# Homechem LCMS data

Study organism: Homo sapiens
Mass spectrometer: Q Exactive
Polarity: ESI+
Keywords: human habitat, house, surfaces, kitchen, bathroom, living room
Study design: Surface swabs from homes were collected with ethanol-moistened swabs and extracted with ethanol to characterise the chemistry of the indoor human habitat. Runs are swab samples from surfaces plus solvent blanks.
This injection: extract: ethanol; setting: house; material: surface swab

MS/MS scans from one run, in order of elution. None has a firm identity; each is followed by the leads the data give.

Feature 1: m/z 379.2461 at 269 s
93.0699  8 [C7H9+]; 107.0858  9 [C8H11+]; 109.0647  8 [C7H9O+]; 121.1013  11 [C9H13+]
125.0962  10 [C8H13O+]; 149.0958  9 [C10H13O+]; 191.1052  12; 209.1173  19 [C12H17O3+]
251.1255  17; 379.2467  100 [C22H35O5+ precursor]
ID: Ion C22H35O5+, likely [M+H]+ of C22H34O5; structure open.

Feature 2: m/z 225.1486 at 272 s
81.0699  3 [C6H9+]; 83.0856  4 [C6H11+]; 95.0854  4 [C7H11+]; 100.1121  17
109.0647  4 [C7H9O+]; 143.1182  5; 149.0963  3 [C10H13O+ (C3H8O2 lost)]; 165.1275  4 [C11H17O+ (C2H4O2 lost)]
207.1375  5 [C13H19O2+ (H2O lost)]; 225.1485  100 [C13H21O3+ precursor]
ID: Ion C13H21O3+, likely [M+H]+ of C13H20O3; structure open.

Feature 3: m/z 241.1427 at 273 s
99.0805  42 [C6H11O+]; 107.0855  54 [C8H11+]; 121.1016  60 [C9H13+]; 131.0852  54 [C10H11+]
149.0959  100 [C10H13O+ (C3H8O3 lost)]; 157.1010  49 [C12H13+ (CH8O4 lost)]; 171.1167  62; 185.1328  75
199.1480  77; 213.1114  64 [C11H17O4+ (C2H4 lost)]
ID: Tentative composition C13H21O4+.

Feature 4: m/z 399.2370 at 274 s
81.0700  19 [C6H9+]; 83.0855  28 [C6H11+]; 97.1012  72 [C7H13+]; 107.0857  28 [C8H11+]
109.1012  100 [C8H13+]; 125.0960  78 [C8H13O+]; 173.1172  25 [C9H17O3+]; 189.1124  46 [C9H17O4+]
227.1273  17 [C12H19O4+]; 399.2388  82 [C21H35O7+ precursor]
ID: Ion C21H35O7+, likely [M+H]+ of C21H34O7; structure open.

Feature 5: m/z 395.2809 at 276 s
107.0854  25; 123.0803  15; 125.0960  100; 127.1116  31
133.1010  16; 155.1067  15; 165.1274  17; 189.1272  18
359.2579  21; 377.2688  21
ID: Low-mass fragments fit 165.1274 C11H17O+, 155.1067 C9H15O2+, 133.1010 C10H13+, 127.1116 C8H15O+, 125.0960 C8H13O+, 123.0803 C8H11O+, 107.0854 C8H11+. Ranked ion formulas (unconfirmed): C24H35N4O+, score 0.25. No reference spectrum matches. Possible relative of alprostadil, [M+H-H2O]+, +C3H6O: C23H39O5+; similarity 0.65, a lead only.

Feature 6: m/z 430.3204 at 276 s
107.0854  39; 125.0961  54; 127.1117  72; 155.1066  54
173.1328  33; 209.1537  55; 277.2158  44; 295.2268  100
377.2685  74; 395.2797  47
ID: Low-mass fragments fit 173.1328 C13H17+, 155.1066 C9H15O2+, 127.1117 C8H15O+, 125.0961 C8H13O+, 107.0854 C8H11+. No confident formula. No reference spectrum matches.

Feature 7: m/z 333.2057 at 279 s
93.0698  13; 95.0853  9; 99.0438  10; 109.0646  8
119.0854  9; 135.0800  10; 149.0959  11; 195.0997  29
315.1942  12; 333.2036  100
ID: Mass differences fit H2O to 315.1942. Low-mass fragments fit 149.0959 C10H13O+, 119.0854 C9H11+, 109.0646 C7H9O+, 99.0438 C5H7O2+, 95.0853 C7H11+, 93.0698 C7H9+. No confident formula. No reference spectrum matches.

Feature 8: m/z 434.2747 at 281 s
97.1012  35 [C7H13+]; 109.1012  55 [C8H13+]; 125.0962  46 [C8H13O+]; 171.1013  11 [C9H15O3+]
173.1176  15 [C9H17O3+]; 189.1120  48 [C9H17O4+]; 227.1279  100 [C12H19O4+]; 229.1435  28 [C12H21O4+]
245.1389  28 [C12H21O5+]; 399.2382  73 [C21H35O7+ (H2O + NH3 lost)]
ID: Ion C21H40NO8+, likely [M+NH4]+ of C21H36O8; structure open.

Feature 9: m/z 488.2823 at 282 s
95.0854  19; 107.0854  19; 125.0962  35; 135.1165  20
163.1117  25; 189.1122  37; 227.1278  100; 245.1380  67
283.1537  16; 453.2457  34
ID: Mass differences fit H2O + NH3 to 453.2457. Low-mass fragments fit 163.1117 C11H15O+, 135.1165 C10H15+, 125.0962 C8H13O+, 107.0854 C8H11+, 95.0854 C7H11+. No confident formula. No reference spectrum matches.

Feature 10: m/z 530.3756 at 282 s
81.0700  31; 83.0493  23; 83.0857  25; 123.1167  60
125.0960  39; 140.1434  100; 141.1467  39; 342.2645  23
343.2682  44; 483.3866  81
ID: Low-mass fragments fit 140.1434 C9H18N+, 125.0960 C8H13O+, 123.1167 C9H15+, 83.0857 C6H11+, 83.0493 C5H7O+, 81.0700 C6H9+. No confident formula. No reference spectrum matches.

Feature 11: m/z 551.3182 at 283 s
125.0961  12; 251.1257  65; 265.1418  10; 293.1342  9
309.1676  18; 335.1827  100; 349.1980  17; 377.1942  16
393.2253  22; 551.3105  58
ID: Low-mass fragments fit 125.0961 C8H13O+. Ranked ion formulas (unconfirmed): C28H48NaO9+, score 0.10. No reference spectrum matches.

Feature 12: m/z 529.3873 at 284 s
81.0700  10 [C6H9+]; 83.0857  19 [C6H11+]; 107.0859  6 [C8H11+]; 111.0805  5 [C7H11O+]
123.1170  26 [C9H15+]; 125.0966  6 [C8H13O+]; 140.1434  53 [C9H18N+]; 342.2647  29 [C19H36NO4+]
482.3843  30; 529.3871  100 [C28H53N2O7+ precursor]
ID: Tentative composition C28H53N2O7+.

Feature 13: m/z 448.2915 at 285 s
83.0491  39 [C5H7O+]; 83.0857  20 [C6H11+]; 97.1011  38 [C7H13+]; 123.1167  49 [C9H15+]
125.0962  53 [C8H13O+]; 187.1325  27 [C10H19O3+]; 189.1122  53 [C9H17O4+]; 227.1278  100 [C12H19O4+]
245.1384  35 [C12H21O5+]; 413.2528  69 [C22H37O7+ (H2O + NH3 lost)]
ID: Tentative composition C22H42NO8+.

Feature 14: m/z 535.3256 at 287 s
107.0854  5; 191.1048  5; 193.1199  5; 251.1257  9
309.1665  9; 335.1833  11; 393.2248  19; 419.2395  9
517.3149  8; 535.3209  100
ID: Mass differences fit H2O to 517.3149. Low-mass fragments fit 107.0854 C8H11+. Ranked ion formulas (unconfirmed): C28H48NaO8+, score 0.09. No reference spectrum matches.

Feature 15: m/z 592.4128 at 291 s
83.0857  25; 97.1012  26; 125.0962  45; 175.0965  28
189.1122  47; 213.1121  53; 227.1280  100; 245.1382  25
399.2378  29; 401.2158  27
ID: Low-mass fragments fit 125.0962 C8H13O+, 97.1012 C7H13+, 83.0857 C6H11+. No confident formula. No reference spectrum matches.
